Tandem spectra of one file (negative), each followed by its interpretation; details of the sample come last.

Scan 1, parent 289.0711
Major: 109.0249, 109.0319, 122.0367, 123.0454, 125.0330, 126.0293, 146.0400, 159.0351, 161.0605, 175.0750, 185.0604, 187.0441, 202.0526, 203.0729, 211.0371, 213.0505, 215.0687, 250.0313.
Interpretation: Tentative composition C15H13O6-. This scan alone may not settle the call. Much of the strong signal is not assigned to this ion. Eluted at 0.2 min. Collision energy 20.

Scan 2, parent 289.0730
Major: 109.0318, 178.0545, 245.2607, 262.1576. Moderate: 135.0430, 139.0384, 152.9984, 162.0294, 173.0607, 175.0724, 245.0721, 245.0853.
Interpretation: Tentative composition C15H13O6-. This scan alone may not settle the call. Much of the strong signal is not assigned to this ion. Eluted at 0.3 min. Collision energy 20.

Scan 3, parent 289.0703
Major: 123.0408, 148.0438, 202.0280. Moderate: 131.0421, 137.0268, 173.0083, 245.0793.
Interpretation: Tentative composition C15H13O6-. This scan alone may not settle the call. Much of the strong signal is not assigned to this ion. Eluted at 0.3 min. Collision energy 20.

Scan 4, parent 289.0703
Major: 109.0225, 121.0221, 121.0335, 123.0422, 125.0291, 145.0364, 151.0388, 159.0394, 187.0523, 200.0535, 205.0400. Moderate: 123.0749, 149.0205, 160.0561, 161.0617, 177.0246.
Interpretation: Tentative composition C15H13O6-. This scan alone may not settle the call. Much of the strong signal is not assigned to this ion. Eluted at 0.3 min. Collision energy 20.

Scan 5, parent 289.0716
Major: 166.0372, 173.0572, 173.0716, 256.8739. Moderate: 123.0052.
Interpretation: Tentative composition C15H13O6-. This scan alone may not settle the call. Much of the strong signal is not assigned to this ion. Eluted at 0.3 min. Collision energy 20.

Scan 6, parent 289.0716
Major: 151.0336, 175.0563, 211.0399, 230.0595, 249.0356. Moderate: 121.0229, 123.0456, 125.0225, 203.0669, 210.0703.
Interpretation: Tentative composition C15H13O6-. Much of the strong signal is not assigned to this ion. Eluted at 0.3 min. Collision energy 20.

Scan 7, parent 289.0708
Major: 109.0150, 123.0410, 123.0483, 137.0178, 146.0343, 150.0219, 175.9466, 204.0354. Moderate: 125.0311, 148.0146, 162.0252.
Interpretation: Tentative composition C15H13O6-. This scan alone may not settle the call. Much of the strong signal is not assigned to this ion. Eluted at 0.3 min. Collision energy 20.

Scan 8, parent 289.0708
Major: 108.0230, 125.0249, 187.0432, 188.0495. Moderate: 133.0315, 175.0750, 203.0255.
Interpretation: Tentative composition C15H13O6-. This scan alone may not settle the call. Eluted at 0.3 min. Collision energy 20.

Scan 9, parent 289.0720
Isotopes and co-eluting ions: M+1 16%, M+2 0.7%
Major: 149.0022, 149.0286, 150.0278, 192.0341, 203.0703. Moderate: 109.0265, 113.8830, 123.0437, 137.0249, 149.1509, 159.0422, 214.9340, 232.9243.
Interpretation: Ion C15H13O6-, likely [M-H]- of C15H14O6; structure open. Much of the strong signal is not assigned to this ion. Eluted at 0.3 min. Collision energy 20.

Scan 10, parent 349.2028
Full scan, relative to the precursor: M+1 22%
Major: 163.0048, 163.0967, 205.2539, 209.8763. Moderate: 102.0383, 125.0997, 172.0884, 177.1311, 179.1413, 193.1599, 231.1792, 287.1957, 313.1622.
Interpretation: Tentative composition C20H29O5-. Much of the strong signal is not assigned to this ion. Eluted at 0.6 min. Collision energy 20.

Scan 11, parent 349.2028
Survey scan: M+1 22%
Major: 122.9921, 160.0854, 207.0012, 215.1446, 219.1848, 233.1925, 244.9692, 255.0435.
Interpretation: The ion is C20H29O5-. Much of the strong signal is not assigned to this ion. Eluted at 0.6 min. Collision energy 20.

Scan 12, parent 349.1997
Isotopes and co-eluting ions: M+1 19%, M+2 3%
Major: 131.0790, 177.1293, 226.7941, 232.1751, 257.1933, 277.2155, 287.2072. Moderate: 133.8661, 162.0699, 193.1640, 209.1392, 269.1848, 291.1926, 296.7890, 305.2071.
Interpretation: Tentative composition C20H29O5-. This scan alone may not settle the call. Much of the strong signal is not assigned to this ion. Eluted at 0.6 min. Collision energy 20.

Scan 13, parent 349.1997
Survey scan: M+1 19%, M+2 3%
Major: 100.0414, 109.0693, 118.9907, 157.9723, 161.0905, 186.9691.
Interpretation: The ion is C20H29O5-. This scan alone may not settle the call. Much of the strong signal is not assigned to this ion. Eluted at 0.6 min. Collision energy 20.

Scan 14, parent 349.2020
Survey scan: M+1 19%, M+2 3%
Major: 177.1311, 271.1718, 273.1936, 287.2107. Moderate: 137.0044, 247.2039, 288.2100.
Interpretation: Tentative composition C20H29O5-. Much of the strong signal is not assigned to this ion. Eluted at 0.6 min. Collision energy 20.

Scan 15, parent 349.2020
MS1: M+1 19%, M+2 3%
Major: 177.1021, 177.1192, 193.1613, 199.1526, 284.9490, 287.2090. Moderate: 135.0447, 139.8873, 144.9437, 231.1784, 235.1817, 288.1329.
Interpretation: Tentative composition C20H29O5-. Much of the strong signal is not assigned to this ion. Eluted at 0.7 min. Collision energy 20.

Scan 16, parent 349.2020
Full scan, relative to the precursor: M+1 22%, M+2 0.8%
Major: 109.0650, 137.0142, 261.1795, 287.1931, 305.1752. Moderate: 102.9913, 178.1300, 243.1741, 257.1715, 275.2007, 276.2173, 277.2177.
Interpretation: Tentative composition C20H29O5-. Much of the strong signal is not assigned to this ion. Eluted at 0.7 min. Collision energy 20.

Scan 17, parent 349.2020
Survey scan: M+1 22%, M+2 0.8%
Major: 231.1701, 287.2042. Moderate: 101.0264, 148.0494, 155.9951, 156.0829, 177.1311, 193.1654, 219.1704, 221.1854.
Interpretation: The ion is C20H29O5-. Much of the strong signal is not assigned to this ion. Eluted at 0.7 min. Collision energy 20.

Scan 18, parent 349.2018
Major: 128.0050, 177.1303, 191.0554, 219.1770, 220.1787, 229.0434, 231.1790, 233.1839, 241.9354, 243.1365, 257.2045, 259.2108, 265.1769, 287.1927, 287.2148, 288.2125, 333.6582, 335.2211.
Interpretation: Tentative composition C20H29O5-. Much of the strong signal is not assigned to this ion. Eluted at 0.7 min. Collision energy 20.

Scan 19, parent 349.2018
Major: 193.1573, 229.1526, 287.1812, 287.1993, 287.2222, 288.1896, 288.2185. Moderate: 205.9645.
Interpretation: Tentative composition C20H29O5-. Much of the strong signal is not assigned to this ion. Eluted at 0.7 min. Collision energy 20.

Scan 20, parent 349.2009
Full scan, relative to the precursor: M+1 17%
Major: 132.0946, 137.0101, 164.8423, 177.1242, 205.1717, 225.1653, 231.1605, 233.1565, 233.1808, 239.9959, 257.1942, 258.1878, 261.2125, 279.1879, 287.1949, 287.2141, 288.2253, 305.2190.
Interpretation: Tentative composition C20H29O5-. This scan alone may not settle the call. Much of the strong signal is not assigned to this ion. Eluted at 0.7 min. Collision energy 20.

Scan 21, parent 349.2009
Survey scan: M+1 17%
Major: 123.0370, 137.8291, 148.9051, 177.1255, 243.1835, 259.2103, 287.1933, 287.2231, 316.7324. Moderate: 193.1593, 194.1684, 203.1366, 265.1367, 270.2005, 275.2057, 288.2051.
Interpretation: The ion is C20H29O5-. This scan alone may not settle the call. Much of the strong signal is not assigned to this ion. Eluted at 0.7 min. Collision energy 20.

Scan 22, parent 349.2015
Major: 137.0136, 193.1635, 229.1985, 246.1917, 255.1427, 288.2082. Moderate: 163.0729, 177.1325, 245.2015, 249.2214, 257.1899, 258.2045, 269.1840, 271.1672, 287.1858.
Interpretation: Tentative composition C20H29O5-. Much of the strong signal is not assigned to this ion. Eluted at 0.7 min. Collision energy 20.

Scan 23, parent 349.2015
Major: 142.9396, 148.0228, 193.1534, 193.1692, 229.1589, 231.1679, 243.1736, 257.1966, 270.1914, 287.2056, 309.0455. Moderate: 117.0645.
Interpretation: Tentative composition C20H29O5-. Much of the strong signal is not assigned to this ion. Eluted at 0.7 min. Collision energy 20.

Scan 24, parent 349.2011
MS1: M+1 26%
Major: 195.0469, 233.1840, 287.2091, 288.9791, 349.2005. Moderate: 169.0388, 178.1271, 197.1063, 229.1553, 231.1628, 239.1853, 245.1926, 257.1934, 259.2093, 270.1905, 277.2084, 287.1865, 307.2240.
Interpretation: Tentative composition C20H29O5-. This scan alone may not settle the call. Much of the strong signal is not assigned to this ion. Eluted at 0.7 min. Collision energy 20.

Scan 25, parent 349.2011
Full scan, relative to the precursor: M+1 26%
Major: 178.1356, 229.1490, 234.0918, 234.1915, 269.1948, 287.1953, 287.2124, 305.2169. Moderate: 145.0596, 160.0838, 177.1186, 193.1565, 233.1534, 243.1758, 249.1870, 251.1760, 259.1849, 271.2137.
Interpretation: Tentative composition C20H29O5-. Much of the strong signal is not assigned to this ion. Eluted at 0.7 min. Collision energy 20.

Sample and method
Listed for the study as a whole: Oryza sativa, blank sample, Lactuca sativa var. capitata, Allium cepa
Mass spectrometer: Waters Xevo G2 Q-Tof
Sample: organism: Zingiber mioga; tissue: spike inflorescence
Study: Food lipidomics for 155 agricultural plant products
